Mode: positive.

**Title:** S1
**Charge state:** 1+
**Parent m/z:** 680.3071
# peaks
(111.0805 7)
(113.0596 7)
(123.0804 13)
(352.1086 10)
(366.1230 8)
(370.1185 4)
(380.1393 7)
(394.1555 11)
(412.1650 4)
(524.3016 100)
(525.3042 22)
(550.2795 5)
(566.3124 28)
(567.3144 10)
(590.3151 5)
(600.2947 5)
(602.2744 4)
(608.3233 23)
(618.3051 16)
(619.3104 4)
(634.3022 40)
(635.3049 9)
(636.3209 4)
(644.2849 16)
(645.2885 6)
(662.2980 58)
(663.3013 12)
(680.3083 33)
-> Ranked ion formulas (unconfirmed): C38H45ClF2N3O4+ (score 0.50, explains 100%); C37H45F2N3O5P+ (score 0.50, explains 100%). Precursor loses H2O to 662.2980, 2 H2O to 644.2849, CH2O2 to 634.3022. Fragments with one fitting formula: 123.0804 C8H11O+, 113.0596 C6H9O2+, 111.0805 C7H11O+. RT = 7.1 min

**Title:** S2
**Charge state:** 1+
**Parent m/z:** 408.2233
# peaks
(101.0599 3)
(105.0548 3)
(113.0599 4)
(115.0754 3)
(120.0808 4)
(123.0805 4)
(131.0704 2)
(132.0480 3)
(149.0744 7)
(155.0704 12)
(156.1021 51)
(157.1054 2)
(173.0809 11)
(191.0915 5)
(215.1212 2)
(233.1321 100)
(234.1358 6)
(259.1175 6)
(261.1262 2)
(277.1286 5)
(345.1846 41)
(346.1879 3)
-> The ion is C18H34NO9+. A better scan would help confirm this. Some main peaks are unassigned, so the spectrum may be mixed. RT = 4.0 min

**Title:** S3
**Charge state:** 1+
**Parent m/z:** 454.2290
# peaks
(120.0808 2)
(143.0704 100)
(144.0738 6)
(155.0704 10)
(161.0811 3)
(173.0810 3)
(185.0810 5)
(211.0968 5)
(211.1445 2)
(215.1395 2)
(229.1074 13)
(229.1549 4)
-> Fragments with one fitting formula: 155.0704 C8H11O3+, 143.0704 C7H11O3+. RT = 3.7 min

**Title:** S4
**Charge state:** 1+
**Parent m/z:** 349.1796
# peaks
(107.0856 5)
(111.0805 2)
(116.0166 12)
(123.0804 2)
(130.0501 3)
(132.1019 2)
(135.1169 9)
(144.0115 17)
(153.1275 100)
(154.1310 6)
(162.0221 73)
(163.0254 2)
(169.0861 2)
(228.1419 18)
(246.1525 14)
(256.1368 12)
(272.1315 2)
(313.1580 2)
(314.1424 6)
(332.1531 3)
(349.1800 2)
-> C15H29N2O5S+; most likely C15H28N2O5S as [M+H]+. No structure assigned. (p = 0.78). RT = 4.2 min.
Peak assignments: 349.1800: precursor | 314.1424: C15H24NO4S+ (H2O + NH3 lost) | 256.1368: C13H22NO2S+ (C2H7NO3 lost) | 246.1525: C12H24NO2S+ (C3H5NO3 lost) | 228.1419: C12H22NOS+ (C3H7NO4 lost) | 162.0221: C5H8NO3S+ (C10H21NO2 lost) | 153.1275: C10H17O+ (C5H12N2O4S lost) | 144.0115: C5H6NO2S+ | 135.1169: C10H15+ | 116.0166: C4H6NOS+ | 107.0856: C8H11+

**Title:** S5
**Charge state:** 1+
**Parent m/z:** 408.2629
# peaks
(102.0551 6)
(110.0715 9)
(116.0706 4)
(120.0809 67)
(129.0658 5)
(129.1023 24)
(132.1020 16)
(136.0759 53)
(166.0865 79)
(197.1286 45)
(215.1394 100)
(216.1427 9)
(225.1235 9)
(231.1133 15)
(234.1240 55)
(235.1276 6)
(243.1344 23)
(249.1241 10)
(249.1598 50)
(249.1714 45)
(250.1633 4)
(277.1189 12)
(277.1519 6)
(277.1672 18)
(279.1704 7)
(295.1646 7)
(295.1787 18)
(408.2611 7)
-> Fragments with one fitting formula: 136.0759 C8H10NO+, 132.1020 C6H14NO2+, 110.0715 C5H8N3+, 102.0551 C4H8NO2+. RT = 2.9 min

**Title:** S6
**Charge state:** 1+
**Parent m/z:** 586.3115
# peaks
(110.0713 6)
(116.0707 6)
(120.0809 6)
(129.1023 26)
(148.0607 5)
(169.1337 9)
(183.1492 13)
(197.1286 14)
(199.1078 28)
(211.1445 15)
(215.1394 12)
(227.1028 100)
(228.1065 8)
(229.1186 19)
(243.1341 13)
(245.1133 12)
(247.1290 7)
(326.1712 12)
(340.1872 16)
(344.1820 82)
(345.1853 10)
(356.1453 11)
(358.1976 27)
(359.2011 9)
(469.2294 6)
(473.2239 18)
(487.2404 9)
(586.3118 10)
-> C26H44N5O10+; most likely C26H43N5O10 as [M+H]+. No structure assigned. (p = 0.87). RT = 2.3 min.
Peak assignments: 586.3118: precursor | 487.2404: C21H35N4O9+ (C5H9NO lost) | 473.2239: C20H33N4O9+ (C6H11NO lost) | 469.2294: C21H33N4O8+ (C5H11NO2 lost) | 358.1976: C16H28N3O6+ | 356.1453: C15H22N3O7+ | 344.1820: C15H26N3O6+ | 340.1872: C16H26N3O5+ | 326.1712: C15H24N3O5+ | 247.1290: C10H19N2O5+ | 245.1133: C10H17N2O5+ | 243.1341: C11H19N2O4+ | 229.1186: C10H17N2O4+ | 227.1028: C10H15N2O4+ | 215.1394: C10H19N2O3+ | 211.1445: C11H19N2O2+ | 199.1078: C9H15N2O3+ | 197.1286: C10H17N2O2+ | 183.1492: C10H19N2O+ | 169.1337: C9H17N2O+ | 148.0607: C5H10NO4+ | 116.0707: C5H10NO2+ | 110.0713: C5H8N3+

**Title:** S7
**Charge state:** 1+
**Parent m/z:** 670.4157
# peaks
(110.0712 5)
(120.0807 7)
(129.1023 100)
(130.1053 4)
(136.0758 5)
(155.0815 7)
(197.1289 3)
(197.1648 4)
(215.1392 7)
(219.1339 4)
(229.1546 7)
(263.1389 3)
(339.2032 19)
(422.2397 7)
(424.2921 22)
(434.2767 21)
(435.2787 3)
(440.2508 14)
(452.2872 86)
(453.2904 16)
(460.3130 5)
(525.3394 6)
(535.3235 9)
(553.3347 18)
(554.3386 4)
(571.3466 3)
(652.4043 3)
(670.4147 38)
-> C31H56N7O9+; most likely C31H55N7O9 as [M+H]+. No structure assigned. (p = 0.86). RT = 3.1 min.
Peak assignments: 670.4147: precursor | 553.3347: C26H45N6O7+ (C5H11NO2 lost) | 535.3235: C26H43N6O6+ (C5H13NO3 lost) | 525.3394: C25H45N6O6+ (C6H11NO3 lost) | 460.3130: C21H42N5O6+ | 440.2508: C20H34N5O6+ | 339.2032: C16H27N4O4+ | 229.1546: C11H21N2O3+ | 215.1392: C10H19N2O3+ | 155.0815: C7H11N2O2+ | 136.0758: C8H10NO+ | 110.0712: C5H8N3+

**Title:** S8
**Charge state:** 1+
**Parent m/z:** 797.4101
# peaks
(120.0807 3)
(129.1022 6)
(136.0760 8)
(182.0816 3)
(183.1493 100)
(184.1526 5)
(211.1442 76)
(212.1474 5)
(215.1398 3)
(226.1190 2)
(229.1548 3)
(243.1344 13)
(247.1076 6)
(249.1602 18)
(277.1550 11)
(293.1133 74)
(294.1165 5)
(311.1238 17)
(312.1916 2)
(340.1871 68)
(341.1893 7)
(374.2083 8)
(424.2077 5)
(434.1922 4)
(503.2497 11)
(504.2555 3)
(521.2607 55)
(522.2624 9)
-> C40H57N6O11+; most likely C40H56N6O11 as [M+H]+. No structure assigned. (p = 0.80). RT = 3.3 min.
Peak assignments: 521.2607: C25H37N4O8+ | 374.2083: C20H28N3O4+ | 340.1871: C16H26N3O5+ | 311.1238: C14H19N2O6+ | 293.1133: C14H17N2O5+ | 277.1550: C15H21N2O3+ | 249.1602: C14H21N2O2+ | 247.1076: C13H15N2O3+ | 243.1344: C11H19N2O4+ | 211.1442: C11H19N2O2+ | 183.1493: C10H19N2O+ | 136.0760: C8H10NO+

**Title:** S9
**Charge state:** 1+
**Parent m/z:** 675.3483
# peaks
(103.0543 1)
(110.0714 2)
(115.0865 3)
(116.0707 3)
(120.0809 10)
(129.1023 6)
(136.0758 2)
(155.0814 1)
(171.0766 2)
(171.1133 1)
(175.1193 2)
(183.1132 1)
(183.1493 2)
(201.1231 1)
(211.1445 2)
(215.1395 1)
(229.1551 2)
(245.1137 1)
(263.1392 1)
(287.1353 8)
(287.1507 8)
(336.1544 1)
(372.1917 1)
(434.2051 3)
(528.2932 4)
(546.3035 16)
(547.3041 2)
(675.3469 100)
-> Fragments with one fitting formula: 171.1133 C8H15N2O2+, 171.0766 C7H11N2O3+, 155.0814 C7H11N2O2+, 136.0758 C8H10NO+, 116.0707 C5H10NO2+, 115.0865 C5H11N2O+, 110.0714 C5H8N3+, 103.0543 C8H7+. RT = 3.1 min

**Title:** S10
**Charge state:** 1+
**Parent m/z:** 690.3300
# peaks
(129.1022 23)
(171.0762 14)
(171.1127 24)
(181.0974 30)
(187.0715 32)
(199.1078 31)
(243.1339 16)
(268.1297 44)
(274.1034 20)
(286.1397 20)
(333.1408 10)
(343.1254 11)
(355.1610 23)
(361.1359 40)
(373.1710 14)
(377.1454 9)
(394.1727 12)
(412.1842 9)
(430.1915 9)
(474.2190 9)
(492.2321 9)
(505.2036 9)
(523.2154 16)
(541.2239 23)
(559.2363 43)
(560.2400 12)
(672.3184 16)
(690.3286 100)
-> Best ion formula, uncertain: C28H48N7O13+. (p = 0.75). RT = 1.5 min.
Peak assignments: 690.3286: precursor | 672.3184: C28H46N7O12+ (H2O lost) | 559.2363: C22H35N6O11+ (C6H13NO2 lost) | 541.2239: C22H33N6O10+ (C6H15NO3 lost) | 523.2154: C21H35N2O13+ (C7H13N5 lost) | 505.2036: C21H33N2O12+ (C7H15N5O lost) | 430.1915: C16H32NO12+ | 361.1359: C13H21N4O8+ | 343.1254: C13H19N4O7+ | 286.1397: C12H20N3O5+ | 274.1034: C10H16N3O6+ | 243.1339: C11H19N2O4+ | 199.1078: C9H15N2O3+ | 187.0715: C7H11N2O4+ | 181.0974: C9H13N2O2+ | 171.1127: C8H15N2O2+ | 171.0762: C7H11N2O3+

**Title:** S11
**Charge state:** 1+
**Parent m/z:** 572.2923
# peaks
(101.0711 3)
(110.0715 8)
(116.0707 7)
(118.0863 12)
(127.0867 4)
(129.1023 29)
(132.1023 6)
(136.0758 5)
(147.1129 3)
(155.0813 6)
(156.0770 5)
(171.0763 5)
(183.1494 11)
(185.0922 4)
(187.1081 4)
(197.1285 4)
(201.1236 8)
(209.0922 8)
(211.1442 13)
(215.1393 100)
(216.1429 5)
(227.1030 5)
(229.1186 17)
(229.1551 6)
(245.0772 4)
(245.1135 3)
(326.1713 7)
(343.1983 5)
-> C25H42N5O10+; most likely C25H41N5O10 as [M+H]+. No structure assigned. A better scan would help confirm this. (p = 0.83). RT = 2.0 min.
Peak assignments: 343.1983: C15H27N4O5+ | 326.1713: C15H24N3O5+ | 229.1551: C11H21N2O3+ | 229.1186: C10H17N2O4+ | 227.1030: C10H15N2O4+ | 215.1393: C10H19N2O3+ | 211.1442: C11H19N2O2+ | 209.0922: C10H13N2O3+ | 201.1236: C9H17N2O3+ | 197.1285: C10H17N2O2+ | 187.1081: C8H15N2O3+ | 183.1494: C10H19N2O+ | 171.0763: C7H11N2O3+ | 156.0770: C6H10N3O2+ | 155.0813: C7H11N2O2+ | 136.0758: C8H10NO+ | 132.1023: C6H14NO2+ | 118.0863: C5H12NO2+ | 116.0707: C5H10NO2+ | 110.0715: C5H8N3+

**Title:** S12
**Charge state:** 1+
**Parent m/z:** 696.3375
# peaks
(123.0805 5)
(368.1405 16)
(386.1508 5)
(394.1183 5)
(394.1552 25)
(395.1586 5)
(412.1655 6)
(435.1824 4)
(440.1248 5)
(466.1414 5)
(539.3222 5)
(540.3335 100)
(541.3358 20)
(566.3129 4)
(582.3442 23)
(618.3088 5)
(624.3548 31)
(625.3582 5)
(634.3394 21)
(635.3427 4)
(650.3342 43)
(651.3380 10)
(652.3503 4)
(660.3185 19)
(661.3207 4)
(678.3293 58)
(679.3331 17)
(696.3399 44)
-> Precursor loses 2 H2O to 660.3185, CH2O2 to 650.3342. RT = 7.2 min

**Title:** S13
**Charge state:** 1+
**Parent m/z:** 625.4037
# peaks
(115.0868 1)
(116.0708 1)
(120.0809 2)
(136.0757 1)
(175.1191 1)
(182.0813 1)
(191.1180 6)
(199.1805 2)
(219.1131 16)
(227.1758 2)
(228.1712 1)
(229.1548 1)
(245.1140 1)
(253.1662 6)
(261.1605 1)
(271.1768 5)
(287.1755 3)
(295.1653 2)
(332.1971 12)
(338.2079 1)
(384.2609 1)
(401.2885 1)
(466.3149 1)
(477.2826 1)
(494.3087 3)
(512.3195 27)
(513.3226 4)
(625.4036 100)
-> Unassigned. RT = 3.9 min

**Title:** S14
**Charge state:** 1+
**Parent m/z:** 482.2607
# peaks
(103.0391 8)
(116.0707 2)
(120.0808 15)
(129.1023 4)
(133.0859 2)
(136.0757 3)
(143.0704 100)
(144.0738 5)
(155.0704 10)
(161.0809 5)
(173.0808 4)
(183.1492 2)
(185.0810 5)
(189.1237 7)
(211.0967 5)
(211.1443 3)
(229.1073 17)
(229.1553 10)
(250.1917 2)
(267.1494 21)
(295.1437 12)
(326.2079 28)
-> Fragments with one fitting formula: 155.0704 C8H11O3+, 143.0704 C7H11O3+, 103.0391 C4H7O3+. RT = 3.7 min

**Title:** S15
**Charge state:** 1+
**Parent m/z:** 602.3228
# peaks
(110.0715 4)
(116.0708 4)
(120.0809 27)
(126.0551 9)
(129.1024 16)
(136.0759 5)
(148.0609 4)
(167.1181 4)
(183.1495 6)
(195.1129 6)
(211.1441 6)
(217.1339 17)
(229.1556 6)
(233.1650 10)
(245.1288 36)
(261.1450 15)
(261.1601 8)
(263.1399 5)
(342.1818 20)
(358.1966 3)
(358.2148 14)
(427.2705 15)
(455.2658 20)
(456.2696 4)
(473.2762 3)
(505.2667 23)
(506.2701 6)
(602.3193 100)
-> Ranked ion formulas (unconfirmed): C27H48N5O8S+ (score 0.22, explains 100%). Fragments with one fitting formula: 167.1181 C9H15N2O+, 148.0609 C5H10NO4+, 136.0759 C8H10NO+, 126.0551 C6H8NO2+, 116.0708 C5H10NO2+, 110.0715 C5H8N3+. RT = 3.0 min

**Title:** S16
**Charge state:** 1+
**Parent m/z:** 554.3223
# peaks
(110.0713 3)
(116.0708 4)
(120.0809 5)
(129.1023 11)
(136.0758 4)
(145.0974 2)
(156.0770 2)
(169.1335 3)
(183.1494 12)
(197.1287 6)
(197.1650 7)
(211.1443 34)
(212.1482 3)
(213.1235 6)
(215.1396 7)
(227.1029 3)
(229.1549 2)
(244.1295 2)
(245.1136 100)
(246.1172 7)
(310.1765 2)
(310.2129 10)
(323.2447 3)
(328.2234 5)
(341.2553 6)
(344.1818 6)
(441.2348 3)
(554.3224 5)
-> Ranked ion formulas (unconfirmed): C31H44N3O6+ (score 0.44, explains 93%). RT = 2.4 min

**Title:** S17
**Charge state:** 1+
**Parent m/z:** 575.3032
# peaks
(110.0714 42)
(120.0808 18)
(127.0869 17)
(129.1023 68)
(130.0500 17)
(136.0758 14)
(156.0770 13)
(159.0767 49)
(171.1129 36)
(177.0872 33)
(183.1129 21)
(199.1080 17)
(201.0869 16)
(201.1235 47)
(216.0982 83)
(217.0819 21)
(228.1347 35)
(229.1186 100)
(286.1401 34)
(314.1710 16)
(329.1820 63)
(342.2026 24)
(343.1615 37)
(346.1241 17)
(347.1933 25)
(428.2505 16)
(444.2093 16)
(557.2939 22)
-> Ranked ion formulas (unconfirmed): C24H43N6O10+ (score 0.42, explains 100%). Precursor loses H2O to 557.2939. Fragments with one fitting formula: 171.1129 C8H15N2O2+, 159.0767 C6H11N2O3+, 156.0770 C6H10N3O2+, 136.0758 C8H10NO+, 130.0500 C5H8NO3+, 127.0869 C6H11N2O+, 110.0714 C5H8N3+. RT = 2.2 min

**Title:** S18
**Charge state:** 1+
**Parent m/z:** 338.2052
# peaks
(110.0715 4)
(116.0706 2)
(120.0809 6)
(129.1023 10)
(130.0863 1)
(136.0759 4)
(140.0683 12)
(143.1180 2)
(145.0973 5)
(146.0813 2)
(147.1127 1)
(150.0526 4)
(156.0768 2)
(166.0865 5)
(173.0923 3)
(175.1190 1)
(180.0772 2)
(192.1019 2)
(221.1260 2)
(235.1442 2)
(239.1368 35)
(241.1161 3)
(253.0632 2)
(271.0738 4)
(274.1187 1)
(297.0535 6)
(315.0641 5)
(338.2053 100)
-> Best ion formula, uncertain: C15H29N3NaO4+. (p = 0.56). RT = 1.6 min.
Peak assignments: 338.2053: precursor | 241.1161: C9H18N2NaO4+ (C6H11N lost) | 239.1368: C10H20N2NaO3+ (C5H9NO lost) | 235.1442: C13H19N2O2+ (C2H10NNaO2 lost) | 221.1260: C10H18N2NaO2+ (C5H11NO2 lost) | 180.0772: C8H10N3O2+ (C7H19NaO2 lost) | 173.0923: C7H13N2O3+ (C8H16NNaO lost) | 166.0865: C9H12NO2+ (C6H17N2NaO2 lost) | 156.0768: C6H10N3O2+ (C9H19NaO2 lost) | 150.0526: C6H9NNaO2+ (C9H20N2O2 lost) | 146.0813: C6H12NO3+ (C9H17N2NaO lost) | 145.0973: C6H13N2O2+ (C9H16NNaO2 lost) | 143.1180: C7H15N2O+ (C8H14NNaO3 lost) | 140.0683: C5H11NNaO2+ (C10H18N2O2 lost) | 136.0759: C8H10NO+ | 116.0706: C5H10NO2+ | 110.0715: C5H8N3+

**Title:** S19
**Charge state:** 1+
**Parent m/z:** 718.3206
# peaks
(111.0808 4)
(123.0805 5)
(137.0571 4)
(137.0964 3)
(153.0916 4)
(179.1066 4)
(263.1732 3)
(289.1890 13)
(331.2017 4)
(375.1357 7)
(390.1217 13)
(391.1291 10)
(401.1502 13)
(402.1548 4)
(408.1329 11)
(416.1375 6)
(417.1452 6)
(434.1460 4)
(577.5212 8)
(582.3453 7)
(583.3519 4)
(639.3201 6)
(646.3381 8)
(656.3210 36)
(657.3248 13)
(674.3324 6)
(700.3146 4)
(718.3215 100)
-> Precursor loses CO2 to 674.3324. Fragments with one fitting formula: 153.0916 C9H13O2+, 137.0964 C9H13O+, 123.0805 C8H11O+, 111.0808 C7H11O+. RT = 7.2 min

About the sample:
Species: Flavobacterium sp. FV08
Mass spectrometer: Q Exactive
Study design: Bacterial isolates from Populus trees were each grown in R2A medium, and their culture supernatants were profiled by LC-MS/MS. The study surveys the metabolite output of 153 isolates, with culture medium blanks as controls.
Material: culture supernatant
Extract: methanol-water (1:1)
Method: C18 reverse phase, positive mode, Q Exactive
Strain: Flavobacterium sp. FV08
Medium: R2A
Study: Populus trees 153 microbial isolates
